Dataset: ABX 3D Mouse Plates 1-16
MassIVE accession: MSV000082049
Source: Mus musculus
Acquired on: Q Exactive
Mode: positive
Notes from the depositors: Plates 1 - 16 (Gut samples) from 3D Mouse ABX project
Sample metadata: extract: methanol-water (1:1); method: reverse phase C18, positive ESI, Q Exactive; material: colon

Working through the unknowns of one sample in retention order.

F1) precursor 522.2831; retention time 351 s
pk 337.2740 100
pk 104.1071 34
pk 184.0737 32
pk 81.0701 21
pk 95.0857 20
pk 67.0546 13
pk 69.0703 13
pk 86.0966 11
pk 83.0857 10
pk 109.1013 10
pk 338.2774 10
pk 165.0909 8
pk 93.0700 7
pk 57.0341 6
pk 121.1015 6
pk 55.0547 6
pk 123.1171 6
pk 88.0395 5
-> Tentatively the lipid LPS 18:2 (C24H44NO9P, [M+H]+). (p = 0.53).
Assigned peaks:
55.0547 = C4H7+
57.0341 = C3H5O+
67.0546 = C5H7+
69.0703 = C5H9+
81.0701 = C6H9+
83.0857 = C6H11+
86.0966 = C5H12N+
88.0395 = C3H6NO2+
93.0700 = C7H9+
95.0857 = C7H11+
104.1071 = C5H14NO+
109.1013 = C8H13+
121.1015 = C9H13+
123.1171 = C9H15+
165.0909 = C10H13O2+
184.0737 = C5H15NO4P+
337.2740 = C21H37O3+

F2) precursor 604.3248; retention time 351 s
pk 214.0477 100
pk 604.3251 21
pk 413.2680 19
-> Ion C34H47NNaO7+, likely [M+Na]+ of C34H47NO7; structure open. (p = 0.83).
Assigned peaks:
214.0477 = C10H9NNaO3+
604.3251 = C34H47NNaO7+ precursor
Chance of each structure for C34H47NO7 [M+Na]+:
CC(CCC(=O)O)C1CCC2C3C(O)CC4CC(OC(=O)CC5C(=O)Nc6ccccc65)CCC4(C)C3CC(O)C12C (in silico): 0.17
not listed: 0.83

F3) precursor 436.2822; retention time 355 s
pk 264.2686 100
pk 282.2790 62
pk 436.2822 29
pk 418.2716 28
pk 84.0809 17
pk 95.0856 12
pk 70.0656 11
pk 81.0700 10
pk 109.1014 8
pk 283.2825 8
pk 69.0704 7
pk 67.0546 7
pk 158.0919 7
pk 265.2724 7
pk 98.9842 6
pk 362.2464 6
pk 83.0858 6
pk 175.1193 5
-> Likely the lipid LPE O-16:2 (C21H42NO6P, [M+H]+). (p = 0.74).
Assigned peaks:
67.0546 = C5H7+
69.0704 = C5H9+
70.0656 = C4H8N+
81.0700 = C6H9+
83.0858 = C6H11+
84.0809 = C5H10N+
95.0856 = C7H11+
98.9842 = H4O4P+
109.1014 = C8H13+
264.2686 = C18H34N+
282.2790 = C18H36NO+
362.2464 = C18H37NO4P+
418.2716 = C21H41NO5P+
436.2822 = C21H43NO6P+ precursor

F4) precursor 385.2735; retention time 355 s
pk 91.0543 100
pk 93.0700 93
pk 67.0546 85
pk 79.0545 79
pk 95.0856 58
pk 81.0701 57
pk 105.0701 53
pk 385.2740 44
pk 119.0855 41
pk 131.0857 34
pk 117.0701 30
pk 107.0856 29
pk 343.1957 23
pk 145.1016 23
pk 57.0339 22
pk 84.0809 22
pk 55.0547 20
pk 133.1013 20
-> Low-mass fragments fit 145.1016 C11H13+, 133.1013 C10H13+, 131.0857 C10H11+, 119.0855 C9H11+, 117.0701 C9H9+, 107.0856 C8H11+, 105.0701 C8H9+, 95.0856 C7H11+, 93.0700 C7H9+, 91.0543 C7H7+, 84.0809 C5H10N+, 81.0701 C6H9+, 79.0545 C6H7+, 67.0546 C5H7+, 57.0339 C3H5O+, 55.0547 C4H7+. Possible markers: 91.0543 (benzyl or tropylium), 84.0809 (lysine or pipecolate immonium).

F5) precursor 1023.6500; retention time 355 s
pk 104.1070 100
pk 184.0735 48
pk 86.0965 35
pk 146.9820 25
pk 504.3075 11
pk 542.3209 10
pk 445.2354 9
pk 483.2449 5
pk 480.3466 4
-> Low-mass fragments fit 104.1070 C5H14NO+, 86.0965 C5H12N+. Possible markers: 104.1070 (choline).

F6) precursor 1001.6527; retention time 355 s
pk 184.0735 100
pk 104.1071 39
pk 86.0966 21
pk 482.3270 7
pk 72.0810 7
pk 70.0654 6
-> Low-mass fragments fit 104.1071 C5H14NO+, 86.0966 C5H12N+, 72.0810 C4H10N+, 70.0654 C4H8N+. Possible markers: 104.1071 (choline).

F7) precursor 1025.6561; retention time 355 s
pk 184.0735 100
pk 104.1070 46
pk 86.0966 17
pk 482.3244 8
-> Low-mass fragments fit 104.1070 C5H14NO+, 86.0966 C5H12N+. Possible markers: 104.1070 (choline).

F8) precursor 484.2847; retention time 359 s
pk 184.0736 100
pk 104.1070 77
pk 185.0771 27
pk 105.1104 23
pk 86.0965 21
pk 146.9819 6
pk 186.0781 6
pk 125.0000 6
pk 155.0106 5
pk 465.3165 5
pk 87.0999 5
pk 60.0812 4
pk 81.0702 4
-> Low-mass fragments fit 104.1070 C5H14NO+, 86.0965 C5H12N+. Possible markers: 104.1070 (choline).

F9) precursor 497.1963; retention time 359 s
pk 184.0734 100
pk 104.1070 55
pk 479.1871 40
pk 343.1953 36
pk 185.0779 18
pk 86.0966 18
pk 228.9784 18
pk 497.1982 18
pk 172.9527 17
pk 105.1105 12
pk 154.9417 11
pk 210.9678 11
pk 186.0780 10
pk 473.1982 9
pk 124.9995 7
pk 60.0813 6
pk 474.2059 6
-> Mass differences fit H2O to 479.1871. Low-mass fragments fit 104.1070 C5H14NO+, 86.0966 C5H12N+, 60.0813 C3H10N+. Possible markers: 104.1070 (choline).

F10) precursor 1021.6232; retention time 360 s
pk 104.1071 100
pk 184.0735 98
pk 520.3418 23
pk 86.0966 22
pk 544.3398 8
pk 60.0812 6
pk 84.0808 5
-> Low-mass fragments fit 104.1071 C5H14NO+, 86.0966 C5H12N+, 60.0812 C3H10N+. Possible markers: 104.1071 (choline).

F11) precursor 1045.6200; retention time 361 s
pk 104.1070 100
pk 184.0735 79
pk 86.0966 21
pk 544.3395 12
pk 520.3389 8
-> Low-mass fragments fit 104.1070 C5H14NO+, 86.0966 C5H12N+. Possible markers: 104.1070 (choline).

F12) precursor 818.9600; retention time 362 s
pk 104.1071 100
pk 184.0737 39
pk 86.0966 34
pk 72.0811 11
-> Low-mass fragments fit 104.1071 C5H14NO+, 86.0966 C5H12N+, 72.0811 C4H10N+. Possible markers: 104.1071 (choline).

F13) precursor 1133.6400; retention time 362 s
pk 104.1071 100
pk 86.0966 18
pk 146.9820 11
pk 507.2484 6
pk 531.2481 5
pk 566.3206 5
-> Low-mass fragments fit 104.1071 C5H14NO+, 86.0966 C5H12N+. Possible markers: 104.1071 (choline).

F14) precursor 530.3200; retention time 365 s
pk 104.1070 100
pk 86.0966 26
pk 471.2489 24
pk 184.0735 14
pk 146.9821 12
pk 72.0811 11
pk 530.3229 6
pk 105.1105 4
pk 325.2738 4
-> Tentatively the lipid LPC 17:1 (C25H50NO7P, [M+Na]+). (p = 0.65).
Assigned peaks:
72.0811 = C4H10N+
86.0966 = C5H12N+
104.1070 = C5H14NO+
146.9821 = C2H5NaO4P+
325.2738 = C20H37O3+
471.2489 = C22H41NaO7P+
530.3229 = C25H50NNaO7P+ precursor

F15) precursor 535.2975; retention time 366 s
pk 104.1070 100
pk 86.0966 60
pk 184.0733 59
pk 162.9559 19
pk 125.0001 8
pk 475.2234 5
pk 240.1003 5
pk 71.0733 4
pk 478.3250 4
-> Tentatively the lipid LPC 16:0 or its isomer PC O-16:0 (C24H50NO7P, [M+K]+). What was isolated is the M+1 isotope of that ion. (p = 0.52)
